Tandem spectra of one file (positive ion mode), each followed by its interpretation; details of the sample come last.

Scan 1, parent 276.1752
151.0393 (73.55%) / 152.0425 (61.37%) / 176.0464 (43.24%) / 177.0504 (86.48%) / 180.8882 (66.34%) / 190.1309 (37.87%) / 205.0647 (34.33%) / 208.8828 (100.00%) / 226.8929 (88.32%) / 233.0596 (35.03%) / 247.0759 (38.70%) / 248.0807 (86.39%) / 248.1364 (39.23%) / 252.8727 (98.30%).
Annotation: Tentative composition C20H22N+. A better scan would help confirm this. tR 4.0 min.

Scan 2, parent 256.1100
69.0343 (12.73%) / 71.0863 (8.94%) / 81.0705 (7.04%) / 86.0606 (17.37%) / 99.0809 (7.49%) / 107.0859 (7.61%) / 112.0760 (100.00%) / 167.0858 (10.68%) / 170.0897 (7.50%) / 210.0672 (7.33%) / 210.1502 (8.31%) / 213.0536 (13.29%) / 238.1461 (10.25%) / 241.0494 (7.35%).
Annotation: Tentative composition C13H19ClNO2+. The call may need more than this one scan. Estimated probability 0.50. tR 4.0 min.
Peak formulas, by exact mass: 210.0672 C11H13ClNO+ (loss of C2H6O); 112.0760 C6H10NO+; 107.0859 C8H11+; 99.0809 C6H11O+; 86.0606 C4H8NO+; 81.0705 C6H9+; 71.0863 C5H11+; 69.0343 C4H5O+
Chance of each structure for C13H18ClNO2 [M+H]+: Radafaxine, CC1NC(C)(C)COC1(O)c1cccc(Cl)c1, p=12%; hydroxybupropion, CC(NC(C)(C)CO)C(=O)c1cccc(Cl)c1, p=3%; not listed, p=85%

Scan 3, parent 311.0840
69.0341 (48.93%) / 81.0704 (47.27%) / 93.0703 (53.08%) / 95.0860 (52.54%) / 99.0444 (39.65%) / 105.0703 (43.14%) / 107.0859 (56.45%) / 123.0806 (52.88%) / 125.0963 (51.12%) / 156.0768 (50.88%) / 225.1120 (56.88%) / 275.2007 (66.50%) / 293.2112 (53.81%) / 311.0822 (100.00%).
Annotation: The ion is C12H15N4O4S+. A better scan would help confirm this. Estimated probability 0.91. tR 4.0 min.
Peak formulas, by exact mass: 311.0822 precursor; 225.1120 C10H15N3O3+•; 156.0768 C6H10N3O2+; 125.0963 C8H13O+; 123.0806 C8H11O+; 107.0859 C8H11+; 105.0703 C8H9+; 99.0444 C5H7O2+; 95.0860 C7H11+; 93.0703 C7H9+; 81.0704 C6H9+; 69.0341 C4H5O+

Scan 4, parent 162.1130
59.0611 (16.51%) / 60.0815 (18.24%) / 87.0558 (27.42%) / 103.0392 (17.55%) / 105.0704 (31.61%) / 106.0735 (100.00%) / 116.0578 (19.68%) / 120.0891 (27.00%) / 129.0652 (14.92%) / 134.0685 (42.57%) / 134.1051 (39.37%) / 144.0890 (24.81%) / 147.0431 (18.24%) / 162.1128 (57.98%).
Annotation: Tentative composition C7H16NO3+. A better scan would help confirm this. tR 4.0 min.

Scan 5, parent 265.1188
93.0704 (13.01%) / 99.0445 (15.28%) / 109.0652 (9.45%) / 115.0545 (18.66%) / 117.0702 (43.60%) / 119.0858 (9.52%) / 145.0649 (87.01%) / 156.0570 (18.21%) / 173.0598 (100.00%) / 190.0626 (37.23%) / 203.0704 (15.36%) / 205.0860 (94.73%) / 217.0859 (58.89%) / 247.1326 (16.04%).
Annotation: Tentative composition C13H17N2O4+. Estimated probability 0.60. tR 4.0 min.
Peak formulas, by exact mass: 205.0860 C12H13O3+ (loss of CH4N2O); 203.0704 C12H11O3+ (loss of CH6N2O); 190.0626 C11H10O3+•; 173.0598 C11H9O2+ (loss of C2H8N2O2); 156.0570 C11H8O+•; 145.0649 C10H9O+; 119.0858 C9H11+; 117.0702 C9H9+; 115.0545 C9H7+; 109.0652 C7H9O+; 99.0445 C5H7O2+; 93.0704 C7H9+

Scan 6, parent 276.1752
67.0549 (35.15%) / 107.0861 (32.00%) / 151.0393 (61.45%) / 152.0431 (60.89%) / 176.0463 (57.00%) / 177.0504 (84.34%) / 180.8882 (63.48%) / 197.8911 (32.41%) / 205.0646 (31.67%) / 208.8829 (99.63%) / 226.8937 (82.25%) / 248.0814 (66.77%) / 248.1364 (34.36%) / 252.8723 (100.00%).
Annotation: Tentative composition C20H22N+. A better scan would help confirm this. tR 4.0 min.

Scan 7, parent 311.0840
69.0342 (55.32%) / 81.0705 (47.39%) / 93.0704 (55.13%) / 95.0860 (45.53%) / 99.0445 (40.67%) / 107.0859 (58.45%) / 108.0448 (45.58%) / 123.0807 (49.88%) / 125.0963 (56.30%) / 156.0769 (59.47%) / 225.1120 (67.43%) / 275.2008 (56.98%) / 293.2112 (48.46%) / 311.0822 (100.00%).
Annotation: Likely Sulfadimethoxine, COc1cc(NS(=O)(=O)c2ccc(N)cc2)nc(OC)n1 or a close isomer (C12H14N4O4S, [M+H]+). A better scan would help confirm this. Estimated probability 0.79. tR 4.0 min.
Peak formulas, by exact mass: 311.0822 precursor; 225.1120 C10H15N3O3+•; 156.0769 C6H10N3O2+; 125.0963 C8H13O+; 123.0807 C8H11O+; 108.0448 C6H6NO+; 107.0859 C8H11+; 99.0445 C5H7O2+; 95.0860 C7H11+; 93.0704 C7H9+; 81.0705 C6H9+; 69.0342 C4H5O+
Chance of each structure for C12H14N4O4S [M+H]+: Sulfadimethoxine, COc1cc(NS(=O)(=O)c2ccc(N)cc2)nc(OC)n1, p=35%; Sulfadoxine, COc1ncnc(NS(=O)(=O)c2ccc(N)cc2)c1OC, p=7%; sulphamoprine, COc1cc(OC)nc(NS(=O)(=O)c2ccc(N)cc2)n1, p=5%; not listed, p=53%

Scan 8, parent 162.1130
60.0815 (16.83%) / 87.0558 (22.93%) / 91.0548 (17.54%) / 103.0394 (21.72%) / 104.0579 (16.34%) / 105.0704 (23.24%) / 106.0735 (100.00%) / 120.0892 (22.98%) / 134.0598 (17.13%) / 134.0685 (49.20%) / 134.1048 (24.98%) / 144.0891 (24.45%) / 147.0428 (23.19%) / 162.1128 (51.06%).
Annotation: Tentative composition C7H16NO3+. A better scan would help confirm this. tR 4.0 min.

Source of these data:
Source given for the study: chemicals
MS platform: Q Exactive Plus
Preparation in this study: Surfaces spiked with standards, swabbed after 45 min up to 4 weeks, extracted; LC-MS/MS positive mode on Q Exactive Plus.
Time: 45 min
Dose: 0.000001 uM
Material: hydroxybupropion
Setting: Metal surface
Study: Swabbing Project Massive Documents data
Repository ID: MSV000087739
